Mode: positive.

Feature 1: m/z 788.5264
184.0733:379[C5H15NO4P+] 185.0762:85 186.0778:35 203.1790:12 361.2733:66[C23H37O3+] 449.2643:12 478.3282:33 500.3133:38 502.3286:101[C26H49NO6P+] 503.3348:15 573.4892:14 599.5023:71[C39H67O4+] 603.5290:40 605.5142:46[C38H69O5+] 647.5027:999[C43H67O4+] 728.5205:28 729.5042:35 730.5847:21 745.4684:11 784.5747:961 786.0175:19
Ion formula C45H75NO8P+; adduct and structure open. This scan alone may not settle the call. RT 6.0 min.

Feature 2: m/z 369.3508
81.0697:21[C6H9+] 83.0873:26 91.0554:34[C7H7+] 95.0850:51[C7H11+] 105.0811:53 107.0849:24[C8H11+] 109.1009:27[C8H13+] 119.0831:21 121.1004:29[C9H13+] 123.1167:24[C9H15+] 133.1015:80[C10H13+] 135.1163:86[C10H15+] 137.1339:22 145.1060:57 147.1152:145 149.1305:29 159.1157:36[C12H15+] 161.1316:176[C12H17+] 175.1474:71[C13H19+] 189.1676:45 201.1581:33 203.1775:57 215.1819:49 217.1923:21 243.2095:37[C18H27+] 247.2428:37[C18H31+] 273.2590:62[C20H33+] 369.3524:999[precursor]
Tentatively 5beta-cholestane-3alpha,7alpha-diol, CC(C)CCCC(C)C1CCC2C3C(O)CC4CC(O)CCC4(C)C3CCC12C or a related isomer (C27H48O2, [M+H-2H2O]+). Likely class: Steroids and steroid derivatives. RT 6.1 min.
Possible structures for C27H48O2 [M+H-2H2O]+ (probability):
  13% 5-beta-cholestan-3-beta,6-beta-diol, CC(C)CCCC(C)C1CCC2C3CC(O)C4CC(O)CCC4(C)C3CCC12C
  6% CC(C)CCCC(C)C1CCC2C3CCC4CC(O)CC(O)C4(C)C3CCC12C
  5% 5beta-cholestane-3alpha,7alpha-diol, CC(C)CCCC(C)C1CCC2C3C(O)CC4CC(O)CCC4(C)C3CCC12C
  5% 5alpha-Hydroxycholesterol, CC(C)CCCC(C)C1CCC2C3CCC4(O)CC(O)CCC4(C)C3CCC12C
  71% none of these

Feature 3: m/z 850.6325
184.0732:219[C5H15NO4P+] 838.6331:176 847.9008:5 850.6338:999[precursor]
Likely formula C49H88NO8P ([M+H]+, ion C49H89NO8P+). RT 7.4 min.

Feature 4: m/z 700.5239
135.1226:10 253.2540:14 263.2377:19 266.2841:22 279.2682:24 306.2795:15 313.2691:13 337.2727:613[C21H37O3+] 355.0652:12 364.2599:258[C18H39NO4P+] 388.2647:13 407.2556:23 438.2962:21 460.2817:45[C23H43NO6P+] 559.5077:164[C37H67O3+] 579.5322:892[C37H71O4+] 682.5117:18 694.5352:126 700.5259:999[precursor]
Likely formula C39H74NO7P ([M+H]+, ion C39H75NO7P+). Likely class: Glycerophospholipids. RT 6.8 min.

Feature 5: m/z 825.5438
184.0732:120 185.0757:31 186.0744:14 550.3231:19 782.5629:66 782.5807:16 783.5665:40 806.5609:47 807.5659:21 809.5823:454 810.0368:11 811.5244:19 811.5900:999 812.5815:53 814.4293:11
Best ion formula, uncertain: C47H79NaO8P+. Another ion of the same compound would help confirm this. Much of the strong signal is not assigned to this ion. RT 6.2 min.

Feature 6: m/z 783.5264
86.0977:21 125.0002:51[C2H6O4P+] 184.0736:999[C5H15NO4P+] 184.8515:16 184.9609:46 185.0762:256 496.3389:18 497.3443:19 781.0644:120
Likely the lipid PC 34:6;O (C42H72NO9P, [M+NH4]+). RT 6.3 min.

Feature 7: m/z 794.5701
184.0729:238[C5H15NO4P+] 756.5521:198[C42H79NO8P+] 794.5695:999[precursor]
Likely formula C45H80NO8P ([M+H]+, ion C45H81NO8P+). This scan alone may not settle the call. RT 6.1 min.

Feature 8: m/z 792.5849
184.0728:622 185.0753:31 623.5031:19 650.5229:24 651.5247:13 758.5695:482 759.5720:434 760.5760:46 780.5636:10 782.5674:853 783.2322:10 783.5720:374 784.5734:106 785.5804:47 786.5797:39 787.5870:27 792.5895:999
Ion formula C46H83NO7P+; adduct and structure open. RT 6.3 min.

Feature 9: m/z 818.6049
184.0726:180[C5H15NO4P+] 252.2671:27[C17H34N+] 264.2679:245[C18H34N+] 282.2785:37[C18H36NO+] 516.5086:7 534.5226:33[C35H68NO2+] 550.3271:7 759.5288:8 760.5805:14 818.6052:999[precursor]
Likely formula C48H84NO7P ([M+H]+, ion C48H85NO7P+). This scan alone may not settle the call. RT 7.2 min.

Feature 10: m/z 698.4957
119.0851:297[C9H11+] 133.0639:12 413.3255:33 547.3987:46[C33H55O6+] 561.3782:23 681.4729:999[C42H65O7+] 698.4996:394[precursor]
Best ion formula, uncertain: C42H68NO7+. RT 6.2 min.
Possible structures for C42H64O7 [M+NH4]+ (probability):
  14% CCCCCCCCCCCCCCCCCC(=O)OCC(O)C1OC(c2ccc(C)c(C)c2)OC2COC(c3ccc(C)c(C)c3)OC21
  86% none of these

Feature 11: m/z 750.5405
184.0734:232[C5H15NO4P+] 185.0778:9 266.2847:10 279.2701:13 361.2724:12 364.2619:180 387.2894:389[C25H39O3+] 445.3644:13 467.2611:10 510.2995:32[C27H45NO6P+] 609.5242:136[C41H69O3+] 732.2186:11 732.5435:15 734.5671:787 750.5427:999[precursor]
Best ion formula, uncertain: C43H77NO7P+. This scan alone may not settle the call. RT 7.0 min.

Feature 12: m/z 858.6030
184.0732:175[C5H15NO4P+] 820.5856:149[C47H83NO8P+] 858.6013:999[precursor]
Likely formula C50H84NO8P ([M+H]+, ion C50H85NO8P+). RT 6.4 min.

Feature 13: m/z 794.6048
184.0731:307[C5H15NO4P+] 653.5508:999 776.6360:11 786.6003:176
Best ion formula, uncertain: C46H85NO7P+. RT 7.3 min.

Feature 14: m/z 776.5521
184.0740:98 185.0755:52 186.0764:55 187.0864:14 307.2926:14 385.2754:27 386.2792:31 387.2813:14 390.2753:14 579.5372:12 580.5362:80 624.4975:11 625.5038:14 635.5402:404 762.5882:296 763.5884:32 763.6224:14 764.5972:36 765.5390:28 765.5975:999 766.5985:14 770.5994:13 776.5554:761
Best ion formula, uncertain: C45H77NO7P+. The selected precursor is its M+2 isotope peak. RT 6.8 min.

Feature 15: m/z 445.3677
57.0715:71 69.0718:35 81.0701:57[C6H9+] 83.0851:74[C6H11+] 85.1121:58 95.0855:82[C7H11+] 109.0997:44 123.1150:47 135.1206:97 137.0610:74 137.1304:74 139.0751:498[C8H11O2+] 149.1323:51[C11H17+] 165.0523:27 165.0922:27 165.1802:54 179.1063:140[C11H15O2+] 193.0872:87[C11H13O3+] 289.2859:178 307.2898:110 445.3684:999[precursor]
Ion formula C29H49O3+; adduct and structure open. This scan alone may not settle the call. RT 7.0 min.
Possible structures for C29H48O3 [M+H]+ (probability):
  7% CC(=CCC1=C(C)C(=O)C2(C)OC2(C)C1=O)CCCC(C)CCCC(C)CCCC(C)C
  3% Cc1c(C)c2c(c(C=O)c1O)CCC(C)(CCCC(C)CCCC(C)CCCC(C)C)O2
  90% none of these

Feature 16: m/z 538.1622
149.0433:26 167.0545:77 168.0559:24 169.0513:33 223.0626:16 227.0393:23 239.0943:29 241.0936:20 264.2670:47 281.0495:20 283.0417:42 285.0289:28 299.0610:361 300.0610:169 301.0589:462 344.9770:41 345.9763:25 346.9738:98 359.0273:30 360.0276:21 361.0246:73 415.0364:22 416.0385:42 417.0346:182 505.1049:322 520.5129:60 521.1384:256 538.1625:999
Reads as siloxane background ion. This scan alone may not settle the call. RT 7.0 min.

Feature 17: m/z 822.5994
184.0728:269[C5H15NO4P+] 627.5292:12 760.5832:14 768.5879:193[C44H83NO7P+] 822.6009:999[precursor]
Likely formula C47H84NO8P ([M+H]+, ion C47H85NO8P+). Likely class: Glycerophospholipids. RT 6.7 min.

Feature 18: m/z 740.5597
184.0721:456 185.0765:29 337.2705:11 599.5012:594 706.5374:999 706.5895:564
Best ion formula, uncertain: C42H79NO7P+. This scan alone may not settle the call. RT 6.1 min.

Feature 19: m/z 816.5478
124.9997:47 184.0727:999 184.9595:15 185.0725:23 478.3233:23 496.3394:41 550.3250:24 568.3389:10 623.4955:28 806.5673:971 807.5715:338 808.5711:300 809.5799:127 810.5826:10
Best ion formula, uncertain: C45H80NNaO8P+. Another ion of the same compound would help confirm this. Much of the strong signal is not assigned to this ion. RT 6.1 min.

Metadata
Organism: Mus musculus
Study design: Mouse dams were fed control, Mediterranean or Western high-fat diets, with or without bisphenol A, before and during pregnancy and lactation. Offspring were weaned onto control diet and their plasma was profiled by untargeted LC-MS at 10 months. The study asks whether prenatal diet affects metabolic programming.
Sample metadata: material: plasma; treatment: maternal control diet plus BPA; time: 10 months
Study: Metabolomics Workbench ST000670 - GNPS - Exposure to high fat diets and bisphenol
